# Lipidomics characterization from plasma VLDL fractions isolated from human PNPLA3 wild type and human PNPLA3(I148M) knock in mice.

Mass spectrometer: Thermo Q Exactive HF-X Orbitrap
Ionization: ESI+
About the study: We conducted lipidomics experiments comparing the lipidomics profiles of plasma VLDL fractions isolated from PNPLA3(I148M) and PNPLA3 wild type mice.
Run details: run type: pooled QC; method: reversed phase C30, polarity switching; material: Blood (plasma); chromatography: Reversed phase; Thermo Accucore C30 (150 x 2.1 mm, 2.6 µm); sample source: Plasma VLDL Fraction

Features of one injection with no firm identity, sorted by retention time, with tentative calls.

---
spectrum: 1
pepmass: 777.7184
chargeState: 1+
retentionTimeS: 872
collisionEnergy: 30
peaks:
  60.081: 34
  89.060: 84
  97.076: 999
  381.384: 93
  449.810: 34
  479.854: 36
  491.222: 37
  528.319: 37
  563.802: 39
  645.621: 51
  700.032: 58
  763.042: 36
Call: Fragments with one fitting formula: 97.076 C5H9N2+, 89.060 C4H9O2+.

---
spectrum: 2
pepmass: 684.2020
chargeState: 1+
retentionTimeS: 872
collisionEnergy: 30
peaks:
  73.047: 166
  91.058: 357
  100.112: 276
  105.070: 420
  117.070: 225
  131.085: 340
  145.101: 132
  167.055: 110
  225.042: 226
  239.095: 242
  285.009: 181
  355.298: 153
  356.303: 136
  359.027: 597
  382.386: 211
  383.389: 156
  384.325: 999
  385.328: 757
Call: Fragments with one fitting formula: 145.101 C11H13+, 131.085 C10H11+, 117.070 C9H9+, 105.070 C8H9+, 100.112 C6H14N+.

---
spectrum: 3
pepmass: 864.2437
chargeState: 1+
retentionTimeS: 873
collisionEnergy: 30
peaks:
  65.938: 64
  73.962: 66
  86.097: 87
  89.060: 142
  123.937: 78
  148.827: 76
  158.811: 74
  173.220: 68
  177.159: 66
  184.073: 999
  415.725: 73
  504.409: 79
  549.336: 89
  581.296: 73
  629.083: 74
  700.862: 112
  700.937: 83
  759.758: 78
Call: Fragments with one fitting formula: 89.060 C4H9O2+, 86.097 C5H12N+.

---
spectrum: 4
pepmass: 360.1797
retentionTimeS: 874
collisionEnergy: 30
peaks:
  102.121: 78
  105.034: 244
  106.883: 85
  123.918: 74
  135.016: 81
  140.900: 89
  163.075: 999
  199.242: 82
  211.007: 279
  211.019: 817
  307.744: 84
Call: Best ion formula, uncertain: C20H26NO5+.
Ranked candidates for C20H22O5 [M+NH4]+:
Di(propylene glycol) dibenzoate, CC(COCC(C)OC(=O)c1ccccc1)OC(=O)c1ccccc1, p=0.23
other, p=0.77
Peak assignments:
105.034: C7H5O+
163.075: C10H11O2+

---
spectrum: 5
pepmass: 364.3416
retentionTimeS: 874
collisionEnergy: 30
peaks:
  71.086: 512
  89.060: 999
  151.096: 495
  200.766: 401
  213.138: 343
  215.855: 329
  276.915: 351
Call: Best ion formula, uncertain: C20H46NO4+.
Ranked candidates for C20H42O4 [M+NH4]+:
2-[2-(2-tetradecoxyethoxy)ethoxy]ethanol, CCCCCCCCCCCCCCOCCOCCOCCO, p=0.39
other, p=0.61
Peak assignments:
71.086: C5H11+
151.096: C6H15O4+

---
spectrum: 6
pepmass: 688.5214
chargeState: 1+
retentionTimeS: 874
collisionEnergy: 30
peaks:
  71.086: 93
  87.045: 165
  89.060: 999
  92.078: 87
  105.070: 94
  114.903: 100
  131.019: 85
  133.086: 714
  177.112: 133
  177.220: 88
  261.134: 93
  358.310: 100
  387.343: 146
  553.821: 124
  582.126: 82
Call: Tentatively CCCCCCCCCCCCOCCOCCOCCOCCOCCOCCOCCOCCOCCOCCOCCO or a related isomer (C34H70O12, [M+NH4]+). Class: Organooxygen compounds.
Ranked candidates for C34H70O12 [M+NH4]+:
CCCCCCCCCCCCOCCOCCOCCOCCOCCOCCOCCOCCOCCOCCOCCO, p=0.38
other, p=0.62
Peak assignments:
71.086: C5H11+
87.045: C4H7O2+
89.060: C4H9O2+
105.070: C8H9+
133.086: C6H13O3+
177.112: C8H17O4+
261.134: C12H21O6+
358.310: C24H40NO+

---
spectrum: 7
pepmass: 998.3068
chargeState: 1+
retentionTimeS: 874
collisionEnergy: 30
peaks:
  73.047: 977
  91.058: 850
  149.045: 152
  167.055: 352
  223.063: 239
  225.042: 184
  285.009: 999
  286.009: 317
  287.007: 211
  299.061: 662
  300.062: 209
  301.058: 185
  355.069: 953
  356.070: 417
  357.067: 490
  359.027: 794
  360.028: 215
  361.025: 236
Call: Reads as siloxane background ion.

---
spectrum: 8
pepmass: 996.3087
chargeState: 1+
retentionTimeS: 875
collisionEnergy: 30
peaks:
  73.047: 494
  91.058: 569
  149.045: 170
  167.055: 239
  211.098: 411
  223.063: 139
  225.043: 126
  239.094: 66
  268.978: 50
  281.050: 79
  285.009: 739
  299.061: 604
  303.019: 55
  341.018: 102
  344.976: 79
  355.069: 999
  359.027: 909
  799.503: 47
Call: Reads as siloxane background ion.

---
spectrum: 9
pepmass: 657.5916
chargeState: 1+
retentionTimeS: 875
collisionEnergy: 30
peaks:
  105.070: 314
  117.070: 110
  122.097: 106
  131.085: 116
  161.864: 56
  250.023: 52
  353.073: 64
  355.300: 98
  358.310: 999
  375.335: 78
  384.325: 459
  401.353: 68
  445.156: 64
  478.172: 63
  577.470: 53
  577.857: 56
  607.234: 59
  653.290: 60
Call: Best ion formula, uncertain: C42H77N2O3+.

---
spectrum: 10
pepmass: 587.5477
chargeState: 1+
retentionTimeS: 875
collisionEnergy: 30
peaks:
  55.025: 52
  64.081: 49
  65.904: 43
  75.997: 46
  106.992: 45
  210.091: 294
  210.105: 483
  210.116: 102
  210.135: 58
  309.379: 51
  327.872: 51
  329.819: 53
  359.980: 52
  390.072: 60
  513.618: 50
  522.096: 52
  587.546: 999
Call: Composition C36H72N2NaO2+; not identified further. Another ion of the same compound would help confirm this.

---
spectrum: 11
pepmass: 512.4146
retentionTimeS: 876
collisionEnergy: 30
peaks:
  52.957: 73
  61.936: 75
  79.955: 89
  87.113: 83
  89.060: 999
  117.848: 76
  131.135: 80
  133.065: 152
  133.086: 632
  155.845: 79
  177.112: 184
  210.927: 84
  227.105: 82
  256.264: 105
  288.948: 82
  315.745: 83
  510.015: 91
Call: Tentatively Dodecylheptaglycol, CCCCCCCCCCCCOCCOCCOCCOCCOCCOCCOCCO or a related isomer (C26H54O8, [M+NH4]+). Class: Organooxygen compounds. A better scan would help confirm this.
Ranked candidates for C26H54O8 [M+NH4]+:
Dodecylheptaglycol, CCCCCCCCCCCCOCCOCCOCCOCCOCCOCCOCCO, p=0.68
other, p=0.32
Peak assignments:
89.060: C4H9O2+
133.065: C9H9O+
133.086: C6H13O3+
177.112: C8H17O4+
256.264: C16H34NO+

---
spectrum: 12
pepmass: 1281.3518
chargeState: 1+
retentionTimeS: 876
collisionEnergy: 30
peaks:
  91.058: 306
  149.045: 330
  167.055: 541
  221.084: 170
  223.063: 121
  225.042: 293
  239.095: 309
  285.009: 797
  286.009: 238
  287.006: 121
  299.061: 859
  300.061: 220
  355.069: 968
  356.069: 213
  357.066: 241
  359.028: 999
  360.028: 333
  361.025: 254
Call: Reads as siloxane background ion.

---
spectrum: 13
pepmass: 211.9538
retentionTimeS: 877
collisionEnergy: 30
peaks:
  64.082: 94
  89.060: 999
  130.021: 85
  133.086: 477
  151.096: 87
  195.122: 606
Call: Unknown. The spectrum may be mixed.

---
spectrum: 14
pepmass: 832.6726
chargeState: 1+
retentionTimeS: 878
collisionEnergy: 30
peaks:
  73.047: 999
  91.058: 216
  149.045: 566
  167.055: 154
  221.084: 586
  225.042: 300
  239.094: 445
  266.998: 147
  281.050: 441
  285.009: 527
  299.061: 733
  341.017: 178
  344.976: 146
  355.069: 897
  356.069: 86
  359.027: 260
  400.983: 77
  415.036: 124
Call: Fragments with one fitting formula: 149.045 C5H9O5+. The spectrum may be mixed.

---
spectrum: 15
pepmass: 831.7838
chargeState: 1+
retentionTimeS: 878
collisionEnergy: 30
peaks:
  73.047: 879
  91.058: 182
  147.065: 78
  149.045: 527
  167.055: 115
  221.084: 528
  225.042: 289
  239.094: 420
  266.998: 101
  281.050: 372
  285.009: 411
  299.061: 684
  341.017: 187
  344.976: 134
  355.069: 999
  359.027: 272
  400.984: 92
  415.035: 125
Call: Fragments with one fitting formula: 149.045 C5H9O5+, 147.065 C6H11O4+. The spectrum may be mixed.

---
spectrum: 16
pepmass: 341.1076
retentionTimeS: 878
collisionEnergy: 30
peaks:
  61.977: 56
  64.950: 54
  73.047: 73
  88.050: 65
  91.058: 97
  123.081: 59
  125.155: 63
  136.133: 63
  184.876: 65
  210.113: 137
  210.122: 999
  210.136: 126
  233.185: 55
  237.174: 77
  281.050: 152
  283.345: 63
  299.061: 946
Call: Mass differences fit C3H6 to 299.061. Fragments with one fitting formula: 123.081 C8H11O+.

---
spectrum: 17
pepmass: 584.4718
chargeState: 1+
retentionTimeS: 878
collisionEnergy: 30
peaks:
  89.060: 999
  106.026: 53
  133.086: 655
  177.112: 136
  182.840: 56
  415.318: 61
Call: Tentatively CCCCCCCCCCCCCCOCCOCCOCCOCCOCCOCCOCCOCCO or a related isomer (C30H62O9, [M+NH4]+). Class: Organooxygen compounds.
Ranked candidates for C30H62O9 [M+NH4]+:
CCCCCCCCCCCCCCOCCOCCOCCOCCOCCOCCOCCOCCO, p=0.46
other, p=0.54
Peak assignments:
89.060: C4H9O2+
133.086: C6H13O3+
177.112: C8H17O4+

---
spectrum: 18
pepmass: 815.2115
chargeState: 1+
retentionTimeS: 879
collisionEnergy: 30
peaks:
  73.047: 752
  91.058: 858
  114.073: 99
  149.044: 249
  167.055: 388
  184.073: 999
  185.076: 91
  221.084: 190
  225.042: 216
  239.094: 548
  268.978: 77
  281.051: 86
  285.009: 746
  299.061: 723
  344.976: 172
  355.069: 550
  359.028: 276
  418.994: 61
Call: Reads as siloxane background ion.

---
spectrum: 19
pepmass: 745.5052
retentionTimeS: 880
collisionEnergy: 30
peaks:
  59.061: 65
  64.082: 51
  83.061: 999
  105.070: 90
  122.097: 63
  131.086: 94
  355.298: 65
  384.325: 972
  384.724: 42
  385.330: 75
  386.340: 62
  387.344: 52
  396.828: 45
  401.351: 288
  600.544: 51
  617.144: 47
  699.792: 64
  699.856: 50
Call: Fragments with one fitting formula: 131.086 C10H11+, 122.097 C8H12N+, 105.070 C8H9+, 83.061 C4H7N2+, 59.061 C2H7N2+. The spectrum may be mixed.

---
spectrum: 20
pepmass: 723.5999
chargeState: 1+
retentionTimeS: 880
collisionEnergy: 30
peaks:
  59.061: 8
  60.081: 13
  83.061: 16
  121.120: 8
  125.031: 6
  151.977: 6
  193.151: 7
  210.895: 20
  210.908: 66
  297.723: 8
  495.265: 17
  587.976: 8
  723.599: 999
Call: Fragments with one fitting formula: 83.061 C4H7N2+, 60.081 C3H10N+.

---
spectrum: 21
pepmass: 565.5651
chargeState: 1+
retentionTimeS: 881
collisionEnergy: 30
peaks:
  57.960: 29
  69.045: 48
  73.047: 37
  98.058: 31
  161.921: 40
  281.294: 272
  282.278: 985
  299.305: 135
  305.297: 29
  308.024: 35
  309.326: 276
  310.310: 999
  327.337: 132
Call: Composition C36H73N2O2+; not identified further.

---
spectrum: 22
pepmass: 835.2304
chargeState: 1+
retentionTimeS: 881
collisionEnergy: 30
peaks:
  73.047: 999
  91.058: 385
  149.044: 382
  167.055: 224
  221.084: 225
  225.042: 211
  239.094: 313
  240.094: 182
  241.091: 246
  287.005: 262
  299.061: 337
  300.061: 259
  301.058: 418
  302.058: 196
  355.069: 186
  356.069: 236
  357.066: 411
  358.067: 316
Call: Fragments with one fitting formula: 149.044 C5H9O5+.

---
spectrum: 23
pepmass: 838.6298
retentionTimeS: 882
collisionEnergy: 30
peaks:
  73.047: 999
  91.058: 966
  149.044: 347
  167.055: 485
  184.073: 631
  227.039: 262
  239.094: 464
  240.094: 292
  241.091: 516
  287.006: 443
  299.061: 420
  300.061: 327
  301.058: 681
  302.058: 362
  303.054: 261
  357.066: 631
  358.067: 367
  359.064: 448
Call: Fragments with one fitting formula: 149.044 C5H9O5+. The spectrum may be mixed.

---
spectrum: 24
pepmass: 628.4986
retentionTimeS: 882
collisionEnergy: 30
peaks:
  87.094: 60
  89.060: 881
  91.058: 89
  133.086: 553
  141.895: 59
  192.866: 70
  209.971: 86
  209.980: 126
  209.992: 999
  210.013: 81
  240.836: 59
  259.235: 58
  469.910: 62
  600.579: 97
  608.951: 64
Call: Fragments with one fitting formula: 133.086 C6H13O3+, 89.060 C4H9O2+. Commonly read as 133.086 (polyethylene glycol unit), 89.060 (polyethylene glycol unit), though other structures fit.

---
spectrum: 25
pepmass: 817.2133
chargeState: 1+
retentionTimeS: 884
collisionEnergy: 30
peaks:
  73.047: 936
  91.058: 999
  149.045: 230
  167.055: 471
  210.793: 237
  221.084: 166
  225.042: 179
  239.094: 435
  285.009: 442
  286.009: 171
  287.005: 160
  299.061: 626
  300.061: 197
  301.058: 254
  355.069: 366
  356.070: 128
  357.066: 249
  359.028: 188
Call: Reads as siloxane background ion.
